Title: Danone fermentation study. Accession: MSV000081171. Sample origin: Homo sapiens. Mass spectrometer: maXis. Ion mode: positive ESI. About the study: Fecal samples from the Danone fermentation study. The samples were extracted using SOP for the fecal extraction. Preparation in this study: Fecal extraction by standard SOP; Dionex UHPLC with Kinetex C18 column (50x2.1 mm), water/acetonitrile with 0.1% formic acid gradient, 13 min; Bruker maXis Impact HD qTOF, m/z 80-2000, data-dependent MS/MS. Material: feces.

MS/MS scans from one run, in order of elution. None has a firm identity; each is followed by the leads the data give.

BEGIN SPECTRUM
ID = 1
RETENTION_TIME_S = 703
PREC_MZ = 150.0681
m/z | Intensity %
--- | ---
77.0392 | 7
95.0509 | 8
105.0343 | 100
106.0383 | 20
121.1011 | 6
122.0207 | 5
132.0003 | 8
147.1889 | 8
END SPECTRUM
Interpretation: Small ions: 77.0392 C6H5+. No confident formula. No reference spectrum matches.

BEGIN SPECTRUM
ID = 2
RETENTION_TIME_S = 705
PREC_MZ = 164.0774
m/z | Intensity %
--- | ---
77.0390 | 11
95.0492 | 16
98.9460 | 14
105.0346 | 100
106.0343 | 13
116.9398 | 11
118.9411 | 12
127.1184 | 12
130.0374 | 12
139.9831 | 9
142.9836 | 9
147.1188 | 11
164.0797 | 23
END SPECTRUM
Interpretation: No confident formula. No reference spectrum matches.

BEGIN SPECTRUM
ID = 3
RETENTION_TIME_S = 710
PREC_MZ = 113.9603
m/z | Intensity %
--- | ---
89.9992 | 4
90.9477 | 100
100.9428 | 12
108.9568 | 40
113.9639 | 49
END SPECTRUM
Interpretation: Reads as inorganic or metal-containing ion. A better scan would help confirm this. (p = 0.64)

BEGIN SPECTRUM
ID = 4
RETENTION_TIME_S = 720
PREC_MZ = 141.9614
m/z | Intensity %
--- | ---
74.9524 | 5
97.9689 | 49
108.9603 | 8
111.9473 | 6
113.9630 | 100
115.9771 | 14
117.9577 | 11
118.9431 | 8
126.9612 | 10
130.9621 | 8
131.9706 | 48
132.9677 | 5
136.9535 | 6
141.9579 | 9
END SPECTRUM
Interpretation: Reads as inorganic or metal-containing ion. (p = 0.80)

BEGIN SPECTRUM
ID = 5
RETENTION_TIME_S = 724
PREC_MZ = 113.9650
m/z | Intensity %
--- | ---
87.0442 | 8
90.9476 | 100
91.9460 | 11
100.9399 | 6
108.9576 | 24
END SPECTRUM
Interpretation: Likely iron adduct ion: FeC2H4NO+. (p = 0.96)

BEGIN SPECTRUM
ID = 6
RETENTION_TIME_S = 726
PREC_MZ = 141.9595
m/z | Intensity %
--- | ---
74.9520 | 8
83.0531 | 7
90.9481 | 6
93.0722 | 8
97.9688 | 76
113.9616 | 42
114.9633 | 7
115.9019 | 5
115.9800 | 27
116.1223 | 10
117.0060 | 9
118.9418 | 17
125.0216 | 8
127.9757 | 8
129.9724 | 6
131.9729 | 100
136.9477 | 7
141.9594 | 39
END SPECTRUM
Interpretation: Reads as inorganic or metal-containing ion. (p = 0.80)

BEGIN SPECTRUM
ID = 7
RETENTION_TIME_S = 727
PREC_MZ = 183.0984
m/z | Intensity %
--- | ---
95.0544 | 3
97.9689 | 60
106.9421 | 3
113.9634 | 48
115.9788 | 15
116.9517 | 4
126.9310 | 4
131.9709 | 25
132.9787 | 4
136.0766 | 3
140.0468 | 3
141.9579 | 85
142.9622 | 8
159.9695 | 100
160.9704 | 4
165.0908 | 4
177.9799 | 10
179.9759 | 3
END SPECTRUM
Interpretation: Reads as inorganic or metal-containing ion. (p = 0.80)

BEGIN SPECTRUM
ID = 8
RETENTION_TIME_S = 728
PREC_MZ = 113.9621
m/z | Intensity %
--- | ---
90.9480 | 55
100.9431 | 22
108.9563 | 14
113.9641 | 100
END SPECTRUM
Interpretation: Reads as inorganic or metal-containing ion. A better scan would help confirm this. (p = 0.50)
